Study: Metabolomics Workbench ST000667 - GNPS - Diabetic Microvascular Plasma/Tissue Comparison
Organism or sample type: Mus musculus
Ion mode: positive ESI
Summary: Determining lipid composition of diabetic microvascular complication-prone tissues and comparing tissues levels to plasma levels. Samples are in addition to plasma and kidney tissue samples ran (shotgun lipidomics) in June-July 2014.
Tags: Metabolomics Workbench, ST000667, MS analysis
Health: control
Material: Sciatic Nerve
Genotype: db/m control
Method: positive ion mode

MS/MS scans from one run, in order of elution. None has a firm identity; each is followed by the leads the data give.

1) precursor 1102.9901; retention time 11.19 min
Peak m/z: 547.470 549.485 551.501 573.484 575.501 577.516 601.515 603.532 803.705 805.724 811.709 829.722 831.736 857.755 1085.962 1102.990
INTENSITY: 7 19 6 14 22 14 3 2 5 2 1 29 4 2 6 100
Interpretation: Ion formula probably C69H132NO8+.

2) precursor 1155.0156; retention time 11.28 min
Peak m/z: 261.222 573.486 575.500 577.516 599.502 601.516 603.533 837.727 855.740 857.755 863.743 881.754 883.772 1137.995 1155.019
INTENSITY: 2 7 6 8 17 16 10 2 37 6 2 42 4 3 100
assignment: [C18H29O+] - - - - - - [C51H97O8+] [C55H99O6+] [C55H101O6+] [C53H99O8+] [C57H101O6+] [C57H103O6+] [C73H133O8+ (loss of NH3)] [C73H136NO8+ (precursor)]
Interpretation: [M+NH4]+ of C73H132O8; a weak lead is CCCCCC=CCC=CCCCCCCCC(=O)OCC(COC(=O)CCCCCCCC=CCC=CCCCCC)OC(=O)CCCCCC(CCCCCCCCCCC)OC(=O)CCCCCCCCCCCCCCC or something close to it. Likely class: Glycerolipids.
Possible structures for C73H132O8 [M+NH4]+ (probability): CCCCCC=CCC=CCCCCCCCC(=O)OCC(COC(=O)CCCCCCCC=CCC=CCCCCC)OC(=O)CCCCCCCC(CCCCCCCCC)OC(=O)CCCCCCCCCCCCCCC: 22%; CCCCCC=CCC=CCCCCCCCC(=O)OCC(COC(=O)CCCCCCCC=CCC=CCCCCC)OC(=O)CCCCCC(CCCCCCCCCCC)OC(=O)CCCCCCCCCCCCCCC: 18%; CCCCCC=CCC=CCCCCCCCC(=O)OCC(COC(=O)CCCCCCCC=CCC=CCCCCC)OC(=O)CCCC(CCCCCCCCCCCCC)OC(=O)CCCCCCCCCCCCCCC: 13%; something else: 47%

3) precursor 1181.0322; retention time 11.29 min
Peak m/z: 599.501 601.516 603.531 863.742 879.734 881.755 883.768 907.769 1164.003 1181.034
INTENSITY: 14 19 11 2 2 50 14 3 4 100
assignment: - - - [C53H99O8+] - [C57H101O6+] - [C59H103O6+] - [C75H138NO8+ (precursor)]
Interpretation: Ion formula probably C75H138NO8+. Likely class: Glycerolipids.

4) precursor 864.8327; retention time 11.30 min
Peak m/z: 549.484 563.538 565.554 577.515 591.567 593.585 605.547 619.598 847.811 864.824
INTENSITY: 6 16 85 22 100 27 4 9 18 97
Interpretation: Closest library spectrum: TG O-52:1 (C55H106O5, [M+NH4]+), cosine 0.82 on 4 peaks; too weak to name it. No confident formula. Losses from the precursor: NH3 to 847.811.

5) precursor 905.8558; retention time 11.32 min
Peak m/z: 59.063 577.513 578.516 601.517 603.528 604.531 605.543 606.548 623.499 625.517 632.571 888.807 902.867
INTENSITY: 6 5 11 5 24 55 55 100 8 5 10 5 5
assignment: - - [C36H68NO4+] - - - - [C38H72NO4+] - - - - -
Interpretation: Ion formula probably C57H113N2O5+. Another ion of the same compound would help confirm this.

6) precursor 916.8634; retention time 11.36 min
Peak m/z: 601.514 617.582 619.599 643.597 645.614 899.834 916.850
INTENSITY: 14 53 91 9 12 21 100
assignment: - - [C41H79O3+] - [C43H81O3+] - -
Interpretation: Ion formula probably C59H114NO5+.

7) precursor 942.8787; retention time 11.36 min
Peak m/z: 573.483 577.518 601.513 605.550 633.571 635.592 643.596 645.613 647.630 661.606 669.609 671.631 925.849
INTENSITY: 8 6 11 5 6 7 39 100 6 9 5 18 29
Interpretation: Ion formula probably C61H116NO5+.

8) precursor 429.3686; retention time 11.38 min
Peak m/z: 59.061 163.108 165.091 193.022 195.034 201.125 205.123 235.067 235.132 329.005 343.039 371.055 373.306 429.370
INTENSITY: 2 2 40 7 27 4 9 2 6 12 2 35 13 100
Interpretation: Ion formula probably C29H49O2+. This scan alone may not settle the call.

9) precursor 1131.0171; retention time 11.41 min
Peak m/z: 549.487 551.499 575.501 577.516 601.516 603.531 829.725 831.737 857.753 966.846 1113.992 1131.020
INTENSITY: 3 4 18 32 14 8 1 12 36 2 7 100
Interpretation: The ion is C71H136NO8+.

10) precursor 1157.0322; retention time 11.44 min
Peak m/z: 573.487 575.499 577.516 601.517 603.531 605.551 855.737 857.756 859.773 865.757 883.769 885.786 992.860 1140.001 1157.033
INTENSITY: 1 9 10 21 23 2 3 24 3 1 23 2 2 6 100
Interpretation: Ion C73H138NO8+, likely [M+NH4]+ of C73H134O8; structure open.

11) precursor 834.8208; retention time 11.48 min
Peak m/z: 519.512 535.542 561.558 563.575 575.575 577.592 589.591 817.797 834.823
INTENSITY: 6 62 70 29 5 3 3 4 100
assignment: [C35H67O2+] [C36H71O2+] [C38H73O2+] [C38H75O2+] [C39H75O2+] [C39H77O2+] [C40H77O2+] [C54H105O4+ (loss of NH3)] [C54H108NO4+ (precursor)]
Interpretation: Ion formula probably C54H108NO4+. Likely class: Fatty Acyls.

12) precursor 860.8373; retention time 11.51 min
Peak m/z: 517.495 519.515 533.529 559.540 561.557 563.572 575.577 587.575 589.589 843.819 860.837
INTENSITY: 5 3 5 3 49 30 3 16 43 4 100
assignment: [C35H65O2+] [C35H67O2+] [C36H69O2+] - [C38H73O2+] - [C39H75O2+] [C40H75O2+] [C40H77O2+] [C56H107O4+ (loss of NH3)] [C56H110NO4+ (precursor)]
Interpretation: Ion formula probably C56H110NO4+.

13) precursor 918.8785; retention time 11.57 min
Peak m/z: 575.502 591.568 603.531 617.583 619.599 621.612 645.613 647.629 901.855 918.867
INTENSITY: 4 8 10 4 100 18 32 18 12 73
assignment: - [C39H75O3+] - [C41H77O3+] [C41H79O3+] - - - [C59H113O5+ (loss of NH3)] -
Interpretation: Ion formula probably C59H116NO5+.

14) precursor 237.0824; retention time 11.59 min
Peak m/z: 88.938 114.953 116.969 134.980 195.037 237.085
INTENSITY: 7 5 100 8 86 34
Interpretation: Likely calcium adduct ion: CaC8H21O3S+.

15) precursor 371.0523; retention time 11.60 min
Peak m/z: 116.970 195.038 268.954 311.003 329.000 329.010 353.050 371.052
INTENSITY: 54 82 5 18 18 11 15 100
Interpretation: Reads as metal adduct ion. This scan alone may not settle the call.

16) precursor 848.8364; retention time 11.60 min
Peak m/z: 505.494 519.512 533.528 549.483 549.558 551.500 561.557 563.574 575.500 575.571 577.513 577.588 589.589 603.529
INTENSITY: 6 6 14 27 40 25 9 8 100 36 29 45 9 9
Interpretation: Ion formula probably C55H110NO4+. Another ion of the same compound would help confirm this.

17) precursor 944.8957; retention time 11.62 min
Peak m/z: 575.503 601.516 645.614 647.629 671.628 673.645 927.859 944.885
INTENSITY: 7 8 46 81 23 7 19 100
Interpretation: The ion is C61H118NO5+. Another ion of the same compound would help confirm this.

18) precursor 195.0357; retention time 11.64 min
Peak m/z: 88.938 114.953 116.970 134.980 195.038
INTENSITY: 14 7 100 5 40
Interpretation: Reads as inorganic or metal-containing ion.

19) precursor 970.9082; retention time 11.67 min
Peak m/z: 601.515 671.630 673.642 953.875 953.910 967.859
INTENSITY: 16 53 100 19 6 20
assignment: - [C45H83O3+] - - - -
Interpretation: Ion formula probably C63H120NO5+. Another ion of the same compound would help confirm this.

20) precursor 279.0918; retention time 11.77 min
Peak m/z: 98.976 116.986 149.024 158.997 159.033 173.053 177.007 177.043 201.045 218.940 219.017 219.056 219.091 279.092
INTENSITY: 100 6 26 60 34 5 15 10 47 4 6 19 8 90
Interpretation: Reads as metal adduct ion.

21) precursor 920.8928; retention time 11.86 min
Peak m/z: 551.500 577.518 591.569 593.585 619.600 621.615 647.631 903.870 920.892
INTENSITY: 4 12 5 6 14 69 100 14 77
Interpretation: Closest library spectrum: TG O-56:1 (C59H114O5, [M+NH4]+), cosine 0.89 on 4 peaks; too weak to name it. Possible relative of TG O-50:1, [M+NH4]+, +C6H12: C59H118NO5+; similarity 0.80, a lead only. No confident formula. Losses from the precursor: NH3 to 903.870.

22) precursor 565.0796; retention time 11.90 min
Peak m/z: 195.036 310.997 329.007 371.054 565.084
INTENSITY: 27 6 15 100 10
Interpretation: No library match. Candidate ion formulas, none certain: C16H27N2O16P2+, score 0.09.

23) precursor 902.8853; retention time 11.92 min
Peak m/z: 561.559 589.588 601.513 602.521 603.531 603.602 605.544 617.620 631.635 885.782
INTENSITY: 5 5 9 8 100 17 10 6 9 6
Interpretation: Ion formula probably C59H116NO4+. Another ion of the same compound would help confirm this.

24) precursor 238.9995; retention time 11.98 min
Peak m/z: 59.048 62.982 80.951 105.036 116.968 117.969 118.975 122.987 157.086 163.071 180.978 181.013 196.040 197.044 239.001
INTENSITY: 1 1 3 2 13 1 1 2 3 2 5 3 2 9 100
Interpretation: Likely calcium adduct ion: CaC4H11N2O5S+.

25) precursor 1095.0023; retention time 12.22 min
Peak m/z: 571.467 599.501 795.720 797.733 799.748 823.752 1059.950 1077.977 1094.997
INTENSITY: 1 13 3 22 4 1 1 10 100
assignment: - - [C53H95O4+] [C53H97O4+] - [C55H99O4+] - [C71H129O6+ (loss of NH3)] [C71H132NO6+ (precursor)]
Interpretation: Ion formula probably C71H132NO6+.
